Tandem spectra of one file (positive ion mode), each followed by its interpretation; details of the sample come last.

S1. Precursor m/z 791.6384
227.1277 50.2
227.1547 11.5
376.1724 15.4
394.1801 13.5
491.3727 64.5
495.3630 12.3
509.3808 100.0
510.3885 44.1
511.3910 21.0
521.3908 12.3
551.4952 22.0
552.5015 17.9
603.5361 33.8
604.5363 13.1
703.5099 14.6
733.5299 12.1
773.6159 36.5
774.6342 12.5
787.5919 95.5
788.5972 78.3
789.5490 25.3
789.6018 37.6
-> Tentative composition C48H87O8+. Elutes at 11.0 min.

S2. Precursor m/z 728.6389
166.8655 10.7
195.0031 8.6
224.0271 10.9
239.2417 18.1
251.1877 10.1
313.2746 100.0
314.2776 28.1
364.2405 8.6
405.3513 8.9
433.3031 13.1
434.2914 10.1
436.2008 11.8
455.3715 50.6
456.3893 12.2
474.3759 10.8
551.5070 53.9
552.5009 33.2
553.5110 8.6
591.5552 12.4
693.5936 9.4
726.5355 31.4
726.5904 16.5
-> Tentative composition C43H86NO7+. Elutes at 11.2 min.

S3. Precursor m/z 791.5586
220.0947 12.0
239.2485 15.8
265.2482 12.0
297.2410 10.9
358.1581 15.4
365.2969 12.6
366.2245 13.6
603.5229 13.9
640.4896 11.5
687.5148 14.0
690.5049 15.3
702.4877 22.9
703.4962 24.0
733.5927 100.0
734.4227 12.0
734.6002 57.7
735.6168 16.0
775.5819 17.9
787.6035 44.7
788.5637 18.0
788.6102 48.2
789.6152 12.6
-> Tentative composition C44H81NaO8P+. This ion alone may not settle the call. Much of the strong signal is not assigned to this ion. Elutes at 11.2 min.

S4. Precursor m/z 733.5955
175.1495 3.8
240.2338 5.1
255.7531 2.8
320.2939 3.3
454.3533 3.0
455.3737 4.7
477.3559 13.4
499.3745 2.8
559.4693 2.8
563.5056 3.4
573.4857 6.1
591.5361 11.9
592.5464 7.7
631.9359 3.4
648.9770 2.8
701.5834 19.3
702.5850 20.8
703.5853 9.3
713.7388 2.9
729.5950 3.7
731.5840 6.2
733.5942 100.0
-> Tentative composition C43H82NaO7+. This ion alone may not settle the call. Elutes at 11.2 min.

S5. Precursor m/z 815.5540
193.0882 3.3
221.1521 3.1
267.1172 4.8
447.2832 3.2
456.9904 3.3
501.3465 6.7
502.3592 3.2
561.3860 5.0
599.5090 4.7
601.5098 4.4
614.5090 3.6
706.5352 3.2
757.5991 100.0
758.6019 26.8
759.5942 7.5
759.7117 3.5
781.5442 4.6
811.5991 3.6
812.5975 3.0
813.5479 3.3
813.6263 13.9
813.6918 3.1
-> Tentative composition C43H80N2O10P+. Much of the strong signal is not assigned to this ion. Elutes at 11.7 min.

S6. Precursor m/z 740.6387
195.0039 4.7
195.0964 5.9
236.1513 5.6
239.2498 10.8
320.3045 5.1
368.3533 5.6 C23H46NO2+
406.2324 5.1
461.3492 5.8
467.2592 4.4
467.3706 100.0 C28H51O5+
468.3770 52.1
484.2685 5.2
489.3624 8.6
513.2902 5.6
551.5035 44.0 C35H67O4+
552.5040 15.9
553.5107 7.9
573.4766 4.5
578.5235 7.1
737.4819 4.9
737.6190 10.3
738.8248 5.2
-> Tentative composition C44H86NO7+. Elutes at 12.0 min.

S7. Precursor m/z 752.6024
184.0722 4.0
195.0032 4.1
236.1485 3.3
456.3661 3.2
474.3753 13.8
475.3797 4.6
496.3593 5.9
563.4995 8.2
577.5134 4.2
578.5219 8.4
591.5335 22.6 C38H71O4+
592.5353 9.8
613.5176 17.0
614.5253 5.3
631.5273 3.5
711.4940 10.1
712.4929 4.1
734.5931 100.0 C44H80NO7+ loss of H2O
735.5966 38.3
736.5994 13.3
750.5872 14.1
752.5968 5.8 C44H82NO8+ precursor
-> Tentative composition C44H82NO8+. This spectrum alone may not be enough to confirm it. Elutes at 12.1 min.

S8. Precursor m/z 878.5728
239.2341 10.0
250.0595 6.5
283.0168 30.7
285.0307 6.9 C15H10O4P+
286.9901 100.0
305.0002 12.3
316.8820 6.0
331.1980 5.8
333.0717 5.8 C13H18O8P+
409.8277 6.8
433.2126 6.2 C24H34O5P+
467.3990 6.8
575.5019 99.7 C37H67O4+
576.5051 42.7
577.5099 22.2
599.4987 13.5
601.2779 9.8
648.7279 5.7
741.4447 7.2
763.4168 8.4
793.5021 6.8 C44H74O10P+ loss of CH11NO3
819.5063 12.0
-> Tentative composition C45H85NO13P+. Elutes at 12.1 min.

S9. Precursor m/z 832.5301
226.9494 13.5
256.9576 12.1 C4H4NO10P+•
261.2174 9.7 C16H30NaO+
283.0164 90.7
284.0195 11.0
284.9653 16.1
285.0153 10.2
323.0511 11.1
367.2319 10.2 C17H35O8+
453.0069 9.8
549.2064 10.4 C22H39NaO12P+
571.1406 11.6
572.4979 57.3
573.5006 18.2
573.5347 13.1
574.4893 15.8
575.5009 100.0
576.5061 29.1
577.5178 17.9
767.4563 9.8
807.9979 10.4
832.5262 58.0 C41H80NNaO12P+ precursor
-> Tentative composition C41H80NNaO12P+. This ion alone may not settle the call. Elutes at 12.2 min.

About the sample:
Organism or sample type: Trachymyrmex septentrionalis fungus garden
Acquired on: maXis
Run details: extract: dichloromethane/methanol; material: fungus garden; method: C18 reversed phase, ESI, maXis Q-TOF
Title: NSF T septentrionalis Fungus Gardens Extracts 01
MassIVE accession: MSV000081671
